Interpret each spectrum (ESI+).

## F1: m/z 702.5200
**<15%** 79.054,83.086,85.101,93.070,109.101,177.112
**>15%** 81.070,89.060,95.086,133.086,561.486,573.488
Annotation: Small ions: 133.086 C6H13O3+, 109.101 C8H13+, 95.086 C7H11+, 93.070 C7H9+, 89.060 C4H9O2+, 85.101 C6H13+, 83.086 C6H11+, 81.070 C6H9+, 79.054 C6H7+. tR 5.5 min.

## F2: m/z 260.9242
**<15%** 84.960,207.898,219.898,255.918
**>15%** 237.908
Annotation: Reads as inorganic or metal-containing ion. Estimated probability 0.80. tR 7.9 min.

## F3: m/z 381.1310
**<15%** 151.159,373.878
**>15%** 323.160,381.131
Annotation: Ion formula probably C20H22NaO6+. tR 5.0 min.

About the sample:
Species: Zea mays, Bacillus subtilis
Instrument: Q-Exactive
Preparation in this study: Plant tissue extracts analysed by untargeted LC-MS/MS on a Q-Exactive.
Time: time point T4
Material: root
Title: Corn Time Laps II
